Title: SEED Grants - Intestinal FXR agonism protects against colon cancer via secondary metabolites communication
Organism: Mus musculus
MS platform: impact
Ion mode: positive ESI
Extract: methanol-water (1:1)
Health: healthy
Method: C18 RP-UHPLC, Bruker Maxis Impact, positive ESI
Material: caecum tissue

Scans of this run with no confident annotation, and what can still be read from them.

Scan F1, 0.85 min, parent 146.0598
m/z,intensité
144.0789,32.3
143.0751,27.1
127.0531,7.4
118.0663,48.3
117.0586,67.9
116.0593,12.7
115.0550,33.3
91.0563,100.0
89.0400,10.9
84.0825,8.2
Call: The ion is C9H8NO+. A better scan would help confirm this. Some main peaks are unassigned, so the spectrum may be mixed.

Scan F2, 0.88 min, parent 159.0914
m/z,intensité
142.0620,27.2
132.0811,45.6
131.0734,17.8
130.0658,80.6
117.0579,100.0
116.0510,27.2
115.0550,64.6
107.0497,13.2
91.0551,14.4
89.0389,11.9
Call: Likely formula C10H10N2 ([M+H]+, ion C10H11N2+). A better scan would help confirm this. (p = 0.88).
Chance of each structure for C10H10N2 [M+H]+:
0.35 1,2,3,4-tetrahydropyrrolo[2,3-b]indole, c1ccc2c3c([nH]c2c1)NCC3
0.13 3-(aziridin-2-yl)-1H-indole, c1ccc2c(C3CN3)c[nH]c2c1
0.07 2-(1H-indol-3-yl)ethanimine, N=CCc1c[nH]c2ccccc12
0.45 not listed
Assigned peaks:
89.0389 = C7H5+ loss of C3H6N2
91.0551 = C7H7+ loss of C3H4N2
115.0550 = C9H7+ loss of CH4N2
117.0579 = C8H7N+•
130.0658 = C9H8N+ loss of CH3N
131.0734 = C9H9N+•
132.0811 = C9H10N+ loss of HCN

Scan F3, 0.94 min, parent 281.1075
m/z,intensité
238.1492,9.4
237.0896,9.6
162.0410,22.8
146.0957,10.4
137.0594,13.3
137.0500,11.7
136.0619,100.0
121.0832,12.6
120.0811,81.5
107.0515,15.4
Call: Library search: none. Formula: undetermined. Fragments with one fitting formula: 146.0957 C10H12N+, 120.0811 C8H10N+.

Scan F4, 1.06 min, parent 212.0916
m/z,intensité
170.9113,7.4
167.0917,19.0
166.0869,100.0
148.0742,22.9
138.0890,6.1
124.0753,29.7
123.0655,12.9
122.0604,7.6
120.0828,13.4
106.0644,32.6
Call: Likely formula C10H13NO4 ([M+H]+, ion C10H14NO4+). (p = 0.81).
Assigned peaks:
106.0644 = C7H8N+
122.0604 = C7H8NO+ loss of C3H6O3
123.0655 = C4H11O4+ loss of C6H3N
124.0753 = C7H10NO+ loss of C3H4O3
166.0869 = C9H12NO2+ loss of CH2O2

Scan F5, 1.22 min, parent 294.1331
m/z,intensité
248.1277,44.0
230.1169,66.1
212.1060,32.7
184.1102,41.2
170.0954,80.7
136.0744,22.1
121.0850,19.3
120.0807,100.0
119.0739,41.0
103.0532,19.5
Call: Best ion formula, uncertain: C15H20NO5+. A better scan would help confirm this. (p = 0.81).
Assigned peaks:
103.0532 = C8H7+
120.0807 = C8H10N+
170.0954 = C12H12N+
212.1060 = C14H14NO+ loss of CH6O4
230.1169 = C14H16NO2+ loss of CH2O2 + H2O
248.1277 = C14H18NO3+ loss of CH2O2

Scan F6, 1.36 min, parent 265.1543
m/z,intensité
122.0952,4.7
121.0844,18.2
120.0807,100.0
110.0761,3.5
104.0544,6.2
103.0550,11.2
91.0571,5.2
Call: Likely formula C14H20N2O3 ([M+H]+, ion C14H21N2O3+). Class: Carboxylic acids and derivatives. A better scan would help confirm this. (p = 0.76).
Assigned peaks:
103.0550 = C8H7+
120.0807 = C8H10N+

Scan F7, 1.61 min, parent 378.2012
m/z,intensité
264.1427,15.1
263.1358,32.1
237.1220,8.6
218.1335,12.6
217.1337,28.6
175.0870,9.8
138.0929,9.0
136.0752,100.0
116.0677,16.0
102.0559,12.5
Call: Likely formula C19H27N3O5 ([M+H]+, ion C19H28N3O5+). A better scan would help confirm this. (p = 0.80).
Chance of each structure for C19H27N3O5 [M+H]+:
0.19 Tyr-Val-Pro, CC(C)C(NC(=O)C(N)Cc1ccc(O)cc1)C(=O)N1CCCC1C(=O)O
0.10 Val-Tyr-Pro, CC(C)C(N)C(=O)NC(Cc1ccc(O)cc1)C(=O)N1CCCC1C(=O)O
0.71 not listed
Assigned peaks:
136.0752 = C8H10NO+
175.0870 = C10H11N2O+
217.1337 = C13H17N2O+

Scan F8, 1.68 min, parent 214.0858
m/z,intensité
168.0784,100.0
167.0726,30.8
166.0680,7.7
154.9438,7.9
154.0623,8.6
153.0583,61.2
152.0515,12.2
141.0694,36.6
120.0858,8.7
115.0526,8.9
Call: The ion is C13H12NO2+. Another ion of the same compound would help confirm this.

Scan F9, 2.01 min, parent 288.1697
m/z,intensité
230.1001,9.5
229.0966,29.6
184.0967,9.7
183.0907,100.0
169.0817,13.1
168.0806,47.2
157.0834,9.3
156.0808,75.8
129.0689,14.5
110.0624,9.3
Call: Best ion formula, uncertain: C16H22N3O2+. (p = 0.62).
Assigned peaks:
129.0689 = C10H9+
156.0808 = C11H10N+
168.0806 = C12H10N+
183.0907 = C12H11N2+
229.0966 = C13H13N2O2+ loss of C3H9N

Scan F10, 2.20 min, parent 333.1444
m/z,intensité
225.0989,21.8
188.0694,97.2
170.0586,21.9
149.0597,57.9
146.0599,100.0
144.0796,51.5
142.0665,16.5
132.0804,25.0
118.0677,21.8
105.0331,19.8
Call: Likely formula C17H20N2O5 ([M+H]+, ion C17H21N2O5+). (p = 0.78).
Chance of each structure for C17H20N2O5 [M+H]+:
0.09 Boc-Trp(For)-OH, CC(C)(C)OC(=O)NC(Cc1cn(C=O)c2ccccc12)C(=O)O
0.06 CC(CCC(=O)NC(Cc1c[nH]c2ccccc12)C(=O)O)C(=O)O
0.04 O=C(O)CCCCC(=O)NC(Cc1c[nH]c2ccccc12)C(=O)O (in silico)
0.81 not listed
Assigned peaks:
105.0331 = C7H5O+
132.0804 = C9H10N+
144.0796 = C10H10N+
146.0599 = C9H8NO+
149.0597 = C9H9O2+
188.0694 = C11H10NO2+
225.0989 = C11H15NO4+•

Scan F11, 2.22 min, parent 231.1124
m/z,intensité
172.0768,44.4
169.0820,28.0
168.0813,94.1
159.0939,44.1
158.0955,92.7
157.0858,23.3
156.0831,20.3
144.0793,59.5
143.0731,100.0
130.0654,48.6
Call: Likely Tetrahydroharman-3-carboxylic acid, CC1NC(C(=O)O)Cc2c1[nH]c1ccccc21 (C13H14N2O2, [M+H]+). Class: Harmala alkaloids. A better scan would help confirm this. (p = 0.80).
Chance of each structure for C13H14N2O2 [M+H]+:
0.80 Tetrahydroharman-3-carboxylic acid, CC1NC(C(=O)O)Cc2c1[nH]c1ccccc21
0.20 not listed
Assigned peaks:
130.0654 = C9H8N+ indolylmethyl (quinolinium)
143.0731 = C10H9N+•
158.0955 = C11H12N+ loss of C2H3NO2
168.0813 = C12H10N+ loss of CH5NO2

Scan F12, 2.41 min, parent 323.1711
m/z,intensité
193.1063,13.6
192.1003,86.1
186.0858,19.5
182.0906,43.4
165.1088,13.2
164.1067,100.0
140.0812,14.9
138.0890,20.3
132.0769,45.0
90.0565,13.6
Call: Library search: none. Formula: undetermined. Fragments with one fitting formula: 164.1067 C10H14NO+, 140.0812 C6H10N3O+.

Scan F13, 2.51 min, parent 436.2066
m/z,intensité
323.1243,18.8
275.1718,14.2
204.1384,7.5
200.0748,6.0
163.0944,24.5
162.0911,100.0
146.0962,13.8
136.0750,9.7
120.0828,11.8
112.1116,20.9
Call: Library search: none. Ranked ion formulas (unconfirmed): C21H30N3O7+ 0.18. Fragments with one fitting formula: 146.0962 C10H12N+, 112.1116 C7H14N+.

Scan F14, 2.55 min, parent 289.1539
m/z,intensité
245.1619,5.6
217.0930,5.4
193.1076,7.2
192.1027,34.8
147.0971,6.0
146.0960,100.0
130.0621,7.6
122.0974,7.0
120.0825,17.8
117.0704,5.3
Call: Likely formula C16H20N2O3 ([M+H]+, ion C16H21N2O3+). Class: Carboxylic acids and derivatives. (p = 0.89).
Assigned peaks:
117.0704 = C9H9+
146.0960 = C10H12N+

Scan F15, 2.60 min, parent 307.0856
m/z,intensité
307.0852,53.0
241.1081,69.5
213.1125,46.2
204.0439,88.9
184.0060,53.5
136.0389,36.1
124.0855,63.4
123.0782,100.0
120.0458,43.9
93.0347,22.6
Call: Tentatively Cc1cc(C)nc(NS(=O)(=O)c2ccc(NC=O)cc2)n1 (C13H14N4O3S, [M+H]+). Class: Benzene and substituted derivatives. (p = 0.69).
Chance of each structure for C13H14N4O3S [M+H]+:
0.69 Cc1cc(C)nc(NS(=O)(=O)c2ccc(NC=O)cc2)n1
0.31 not listed
Assigned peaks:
123.0782 = C6H9N3+•
136.0389 = C7H6NO2+
184.0060 = C7H6NO3S+
204.0439 = C6H10N3O3S+
213.1125 = C12H13N4+ loss of CH2O3S
241.1081 = C13H13N4O+ loss of H2O2S
307.0852 = C13H15N4O3S+ precursor

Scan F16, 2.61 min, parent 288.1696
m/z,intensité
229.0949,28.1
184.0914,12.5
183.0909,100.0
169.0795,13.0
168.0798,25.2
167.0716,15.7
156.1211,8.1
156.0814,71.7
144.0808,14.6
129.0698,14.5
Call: Likely formula C16H21N3O2 ([M+H]+, ion C16H22N3O2+). A better scan would help confirm this. (p = 0.79).
Chance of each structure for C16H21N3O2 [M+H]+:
0.20 Zolmitriptan, CN(C)CCc1c[nH]c2ccc(CC3COC(=O)N3)cc12
0.80 not listed
Assigned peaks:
129.0698 = C10H9+
144.0808 = C10H10N+
156.0814 = C11H10N+
168.0798 = C12H10N+
183.0909 = C12H11N2+

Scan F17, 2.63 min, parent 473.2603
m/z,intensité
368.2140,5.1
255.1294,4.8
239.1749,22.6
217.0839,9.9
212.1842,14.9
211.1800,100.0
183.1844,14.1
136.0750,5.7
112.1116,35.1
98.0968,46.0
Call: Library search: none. Formula: undetermined. Fragments with one fitting formula: 112.1116 C7H14N+, 98.0968 C6H12N+.

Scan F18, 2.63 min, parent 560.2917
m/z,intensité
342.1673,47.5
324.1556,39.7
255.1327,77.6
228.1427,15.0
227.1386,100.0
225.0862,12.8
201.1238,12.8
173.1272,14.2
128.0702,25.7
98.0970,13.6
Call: Likely formula C24H41N5O10 ([M+H]+, ion C24H42N5O10+). (p = 0.81).
Assigned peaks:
98.0970 = C6H12N+
128.0702 = C6H10NO2+
201.1238 = C9H17N2O3+
225.0862 = C10H13N2O4+
227.1386 = C11H19N2O3+
255.1327 = C12H19N2O4+
324.1556 = C15H22N3O5+
342.1673 = C17H26O7+•

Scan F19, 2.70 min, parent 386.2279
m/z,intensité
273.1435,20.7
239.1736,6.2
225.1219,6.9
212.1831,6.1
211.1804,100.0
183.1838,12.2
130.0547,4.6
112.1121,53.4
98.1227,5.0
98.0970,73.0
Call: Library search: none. Ranked ion formulas (unconfirmed): C18H32N3O6+ 0.23. Fragments with one fitting formula: 112.1121 C7H14N+, 98.0970 C6H12N+.

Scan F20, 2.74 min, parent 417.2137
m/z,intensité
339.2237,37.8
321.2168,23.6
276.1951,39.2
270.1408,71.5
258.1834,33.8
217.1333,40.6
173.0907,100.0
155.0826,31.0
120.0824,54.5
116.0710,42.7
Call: Best ion formula, uncertain: C21H29N4O5+. A better scan would help confirm this.

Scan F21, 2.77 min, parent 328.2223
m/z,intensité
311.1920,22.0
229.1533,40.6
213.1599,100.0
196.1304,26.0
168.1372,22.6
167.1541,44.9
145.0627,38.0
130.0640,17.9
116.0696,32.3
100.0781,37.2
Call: Likely formula C16H29N3O4 ([M+H]+, ion C16H30N3O4+). (p = 0.78).
Assigned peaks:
116.0696 = C5H10NO2+
130.0640 = C9H8N+
145.0627 = C8H7N3+•
167.1541 = C10H19N2+
168.1372 = C10H18NO+
213.1599 = C11H21N2O2+

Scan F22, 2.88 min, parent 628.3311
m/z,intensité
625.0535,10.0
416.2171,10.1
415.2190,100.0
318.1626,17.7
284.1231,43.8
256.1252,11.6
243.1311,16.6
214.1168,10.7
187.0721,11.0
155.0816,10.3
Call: Likely formula C27H45N7O10 ([M+H]+, ion C27H46N7O10+). A better scan would help confirm this. (p = 0.79).
Assigned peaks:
155.0816 = C7H11N2O2+
187.0721 = C8H7N6+
214.1168 = C7H14N6O2+•
256.1252 = C6H18N5O6+
284.1231 = C12H18N3O5+
318.1626 = C8H24N5O8+
415.2190 = C18H31N4O7+
416.2171 = C22H30N3O5+

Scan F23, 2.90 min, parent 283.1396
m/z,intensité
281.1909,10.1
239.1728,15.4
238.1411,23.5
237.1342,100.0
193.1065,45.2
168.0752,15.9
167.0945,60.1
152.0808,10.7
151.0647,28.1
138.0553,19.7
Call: Best ion formula, uncertain: C12H19N4O4+. (p = 0.54).
Assigned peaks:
138.0553 = C7H8NO2+
152.0808 = C7H10N3O+
167.0945 = C9H13NO2+•
237.1342 = C11H17N4O2+ loss of CH2O2

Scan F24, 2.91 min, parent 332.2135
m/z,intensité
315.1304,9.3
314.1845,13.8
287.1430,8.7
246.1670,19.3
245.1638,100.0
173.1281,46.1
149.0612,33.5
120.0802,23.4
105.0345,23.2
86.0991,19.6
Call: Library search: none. Formula: undetermined. Fragments with one fitting formula: 120.0802 C8H10N+.

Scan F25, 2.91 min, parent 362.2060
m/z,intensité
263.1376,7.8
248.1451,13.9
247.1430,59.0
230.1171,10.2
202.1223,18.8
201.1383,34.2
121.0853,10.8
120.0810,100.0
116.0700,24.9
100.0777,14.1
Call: [M+H]+ of C19H27N3O4; a weak lead is Val-Phe-Pro, CC(C)C(N)C(=O)NC(Cc1ccccc1)C(=O)N1CCCC1C(=O)O or something close to it. Class: Carboxylic acids and derivatives. (p = 0.52).
Chance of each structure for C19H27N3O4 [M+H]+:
0.07 Val-Phe-Pro, CC(C)C(N)C(=O)NC(Cc1ccccc1)C(=O)N1CCCC1C(=O)O
0.05 Phe-Val-Pro, CC(C)C(NC(=O)C(N)Cc1ccccc1)C(=O)N1CCCC1C(=O)O
0.88 not listed
Assigned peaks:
116.0700 = C5H10NO2+
120.0810 = C8H10N+
201.1383 = C13H17N2+
202.1223 = C13H16NO+
230.1171 = C14H16NO2+
247.1430 = C14H19N2O2+
263.1376 = C14H19N2O3+ loss of C5H9NO

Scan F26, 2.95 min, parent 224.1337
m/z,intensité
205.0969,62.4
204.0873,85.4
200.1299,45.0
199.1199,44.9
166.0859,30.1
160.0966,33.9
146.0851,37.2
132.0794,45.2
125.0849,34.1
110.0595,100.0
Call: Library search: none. Formula: undetermined.

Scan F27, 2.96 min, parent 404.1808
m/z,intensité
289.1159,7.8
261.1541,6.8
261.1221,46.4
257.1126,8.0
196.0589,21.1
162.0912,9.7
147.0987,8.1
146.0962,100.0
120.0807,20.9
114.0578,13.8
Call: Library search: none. Formula: undetermined. Fragments with one fitting formula: 146.0962 C10H12N+, 120.0807 C8H10N+.

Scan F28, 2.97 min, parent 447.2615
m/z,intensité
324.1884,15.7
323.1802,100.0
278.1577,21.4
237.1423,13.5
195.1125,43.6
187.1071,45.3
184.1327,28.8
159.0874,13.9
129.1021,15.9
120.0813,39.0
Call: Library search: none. Formula: undetermined. Fragments with one fitting formula: 129.1021 C6H13N2O+, 120.0813 C8H10N+.

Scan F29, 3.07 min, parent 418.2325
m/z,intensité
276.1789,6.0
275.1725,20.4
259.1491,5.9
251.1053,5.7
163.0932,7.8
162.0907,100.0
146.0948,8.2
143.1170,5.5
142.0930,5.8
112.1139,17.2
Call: Likely formula C22H31N3O5 ([M+H]+, ion C22H32N3O5+). Class: Carboxylic acids and derivatives. A better scan would help confirm this. (p = 0.75).
Assigned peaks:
143.1170 = C7H15N2O+
162.0907 = C10H12NO+

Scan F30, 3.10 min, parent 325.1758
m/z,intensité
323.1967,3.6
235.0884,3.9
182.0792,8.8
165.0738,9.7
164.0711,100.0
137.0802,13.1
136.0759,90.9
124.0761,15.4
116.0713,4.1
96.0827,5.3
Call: Likely formula C16H24N2O5 ([M+H]+, ion C16H25N2O5+). A better scan would help confirm this. (p = 0.73).
Assigned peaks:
116.0713 = C5H10NO2+
124.0761 = C7H10NO+
136.0759 = C8H10NO+
164.0711 = C9H10NO2+

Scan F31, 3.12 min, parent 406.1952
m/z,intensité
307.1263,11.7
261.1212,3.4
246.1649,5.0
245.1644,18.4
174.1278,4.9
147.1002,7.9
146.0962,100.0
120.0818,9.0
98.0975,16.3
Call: Best ion formula, uncertain: C20H28N3O6+. (p = 0.62).
Assigned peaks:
146.0962 = C10H12N+
174.1278 = C12H16N+
245.1644 = C15H21N2O+

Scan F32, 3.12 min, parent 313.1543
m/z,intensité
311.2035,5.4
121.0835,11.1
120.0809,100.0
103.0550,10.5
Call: Likely Phe-Phe, NC(Cc1ccccc1)C(=O)NC(Cc1ccccc1)C(=O)O or a close isomer (C18H20N2O3, [M+H]+). Class: Carboxylic acids and derivatives. A better scan would help confirm this. (p = 0.78).
Chance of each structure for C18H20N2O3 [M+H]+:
0.78 Phe-Phe, NC(Cc1ccccc1)C(=O)NC(Cc1ccccc1)C(=O)O
0.22 not listed
Assigned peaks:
103.0550 = C8H7+
120.0809 = C8H10N+

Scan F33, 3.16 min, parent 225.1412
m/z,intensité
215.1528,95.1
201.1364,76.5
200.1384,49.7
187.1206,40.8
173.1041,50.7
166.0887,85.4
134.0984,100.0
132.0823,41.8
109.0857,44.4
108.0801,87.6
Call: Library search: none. Formula: undetermined. Fragments with one fitting formula: 108.0801 C7H10N+.

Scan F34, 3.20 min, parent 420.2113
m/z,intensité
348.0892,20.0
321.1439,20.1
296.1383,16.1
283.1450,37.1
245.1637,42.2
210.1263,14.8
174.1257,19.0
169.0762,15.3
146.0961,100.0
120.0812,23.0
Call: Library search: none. Formula: undetermined. Fragments with one fitting formula: 146.0961 C10H12N+, 120.0812 C8H10N+.
